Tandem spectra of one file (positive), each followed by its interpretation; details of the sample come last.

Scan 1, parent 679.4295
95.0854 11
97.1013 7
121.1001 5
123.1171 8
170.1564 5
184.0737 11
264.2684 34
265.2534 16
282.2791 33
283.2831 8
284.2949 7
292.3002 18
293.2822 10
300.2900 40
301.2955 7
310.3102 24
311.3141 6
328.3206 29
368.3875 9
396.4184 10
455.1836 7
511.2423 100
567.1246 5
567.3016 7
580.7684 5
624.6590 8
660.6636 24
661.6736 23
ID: By mass alone: 123.1171 C9H15+, 97.1013 C7H13+, 95.0854 C7H11+. RT = 3792 s

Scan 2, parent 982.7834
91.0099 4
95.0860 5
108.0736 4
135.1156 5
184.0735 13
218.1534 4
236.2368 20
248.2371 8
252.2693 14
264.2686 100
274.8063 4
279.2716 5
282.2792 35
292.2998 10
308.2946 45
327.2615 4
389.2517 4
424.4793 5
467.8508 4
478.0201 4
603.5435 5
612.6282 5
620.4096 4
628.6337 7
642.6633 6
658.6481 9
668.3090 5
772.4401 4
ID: Ion formula probably C64H104NO6+. A better scan would help confirm this. (p = 0.73). RT = 3787 s.
Assigned peaks: 658.6481 C44H84NO2+ | 612.6282 C39H82NO3+ | 308.2946 C20H38NO+ | 292.2998 C20H38N+ | 282.2792 C18H36NO+ | 264.2686 C18H34N+ | 252.2693 C17H34N+ | 248.2371 C17H30N+ | 236.2368 C16H30N+ | 218.1534 C14H20NO+ | 184.0735 C9H12O4+• | 95.0860 C7H11+

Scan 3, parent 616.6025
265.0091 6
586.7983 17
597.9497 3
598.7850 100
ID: Composition C41H78NO2+; not identified further. A better scan would help confirm this. Some main peaks are unassigned, so the spectrum may be mixed. RT = 3798 s

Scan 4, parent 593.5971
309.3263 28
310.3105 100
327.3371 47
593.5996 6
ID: Likely CCCCCCCCCCCCCCCCCC(=O)NCCNC(=O)CCCCCCCCCCCCCCCCC or a close isomer (C38H76N2O2, [M+H]+). Class: Fatty Acyls. (p = 0.75). RT = 3804 s.
Candidates for C38H76N2O2 [M+H]+, with the chance of each: CCCCCCCCCCCCCCCCCC(=O)NCCNC(=O)CCCCCCCCCCCCCCCCC (0.75) | something else (0.25)
Assigned peaks: 593.5996 C38H77N2O2+ precursor | 327.3371 C20H43N2O+ | 310.3105 C20H40NO+ | 309.3263 C20H41N2+

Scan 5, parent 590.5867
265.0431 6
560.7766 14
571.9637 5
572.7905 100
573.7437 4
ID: Composition C39H76NO2+; not identified further. A better scan would help confirm this. Some main peaks are unassigned, so the spectrum may be mixed. RT = 3802 s

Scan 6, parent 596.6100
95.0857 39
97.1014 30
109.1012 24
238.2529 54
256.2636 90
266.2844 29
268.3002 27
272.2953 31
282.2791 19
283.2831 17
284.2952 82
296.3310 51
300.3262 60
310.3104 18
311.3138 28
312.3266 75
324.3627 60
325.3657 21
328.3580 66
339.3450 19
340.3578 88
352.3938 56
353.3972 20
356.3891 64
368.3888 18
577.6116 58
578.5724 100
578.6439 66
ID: By mass alone: 109.1012 C8H13+, 97.1014 C7H13+, 95.0857 C7H11+. RT = 3793 s

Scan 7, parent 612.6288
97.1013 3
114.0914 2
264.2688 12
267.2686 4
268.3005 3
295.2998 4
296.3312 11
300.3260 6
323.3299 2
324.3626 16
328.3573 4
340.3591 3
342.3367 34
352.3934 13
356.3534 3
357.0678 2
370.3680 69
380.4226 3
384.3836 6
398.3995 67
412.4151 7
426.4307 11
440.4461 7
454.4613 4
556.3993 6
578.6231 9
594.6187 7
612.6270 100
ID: Ion formula probably C39H82NO3+. (p = 0.56). RT = 3795 s.
Assigned peaks: 612.6270 C39H82NO3+ precursor | 594.6187 C39H80NO2+ | 454.4613 C29H60NO2+ | 440.4461 C28H58NO2+ | 426.4307 C27H56NO2+ | 412.4151 C26H54NO2+ | 398.3995 C25H52NO2+ | 384.3836 C24H50NO2+ | 380.4226 C26H54N+ | 370.3680 C23H48NO2+ | 352.3934 C24H50N+ | 342.3367 C21H44NO2+ | 328.3573 C21H46NO+ | 324.3626 C22H46N+ | 300.3260 C19H42NO+ | 296.3312 C20H42N+ | 295.2998 C20H39O+ | 267.2686 C18H35O+ | 264.2688 C18H34N+ | 97.1013 C7H13+

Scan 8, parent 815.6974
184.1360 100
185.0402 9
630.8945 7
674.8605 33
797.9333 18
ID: Ion formula probably C47H96N2O6P+. A better scan would help confirm this. RT = 3798 s

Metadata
Sample origin: Homo sapiens
Mass spectrometer: LTQ Orbitrap Velos
Preparation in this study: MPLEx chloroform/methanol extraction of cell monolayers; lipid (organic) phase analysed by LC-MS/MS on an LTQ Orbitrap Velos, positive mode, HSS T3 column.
Time: 48 h
Method: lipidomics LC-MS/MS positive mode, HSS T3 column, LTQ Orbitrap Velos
Material: primary human airway epithelial cells
Treatment: icMERS-CoV infection
Project: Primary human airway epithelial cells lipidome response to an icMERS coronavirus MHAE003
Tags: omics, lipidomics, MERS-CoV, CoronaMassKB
